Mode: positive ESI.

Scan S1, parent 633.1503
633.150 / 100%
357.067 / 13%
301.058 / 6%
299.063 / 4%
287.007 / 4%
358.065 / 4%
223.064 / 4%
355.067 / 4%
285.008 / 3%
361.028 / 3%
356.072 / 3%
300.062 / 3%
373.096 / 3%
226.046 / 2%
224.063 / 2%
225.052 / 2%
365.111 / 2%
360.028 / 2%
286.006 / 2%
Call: Reads as siloxane background ion. RT 9.5 min.

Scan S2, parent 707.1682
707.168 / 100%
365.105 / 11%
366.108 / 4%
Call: Reads as siloxane background ion. This scan alone may not settle the call. RT 10.0 min.

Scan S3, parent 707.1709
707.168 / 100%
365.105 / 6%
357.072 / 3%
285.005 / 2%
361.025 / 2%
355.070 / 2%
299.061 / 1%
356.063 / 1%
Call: Reads as siloxane background ion. This scan alone may not settle the call. RT 10.0 min.

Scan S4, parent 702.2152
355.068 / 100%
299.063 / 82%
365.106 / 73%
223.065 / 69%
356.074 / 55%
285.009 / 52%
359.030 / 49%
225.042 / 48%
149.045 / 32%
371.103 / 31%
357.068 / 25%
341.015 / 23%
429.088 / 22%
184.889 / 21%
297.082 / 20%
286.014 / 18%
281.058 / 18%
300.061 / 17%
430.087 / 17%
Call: Reads as siloxane background ion. RT 10.0 min.

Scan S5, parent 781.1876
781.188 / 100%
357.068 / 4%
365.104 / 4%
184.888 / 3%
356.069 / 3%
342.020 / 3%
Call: Reads as siloxane background ion. This scan alone may not settle the call. RT 10.5 min.

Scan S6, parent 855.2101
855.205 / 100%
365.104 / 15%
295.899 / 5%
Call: Reads as siloxane background ion. This scan alone may not settle the call. RT 10.9 min.

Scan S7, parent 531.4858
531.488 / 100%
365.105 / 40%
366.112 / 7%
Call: The ion is C32H64N2NaO2+. Another ion of the same compound would help confirm this. RT 11.1 min.

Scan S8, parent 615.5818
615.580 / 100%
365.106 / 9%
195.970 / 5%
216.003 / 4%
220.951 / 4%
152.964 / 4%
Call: Reads as inorganic or metal-containing ion. This scan alone may not settle the call. RT 11.8 min.

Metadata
Source given for the study: food metagenome
Acquired on: maXis
Preparation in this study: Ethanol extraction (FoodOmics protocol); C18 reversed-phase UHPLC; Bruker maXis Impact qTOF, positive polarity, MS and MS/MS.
Sample metadata: method: C18 reversed-phase UHPLC, maXis Impact, positive mode; material: yogurt; extract: ethanol
Data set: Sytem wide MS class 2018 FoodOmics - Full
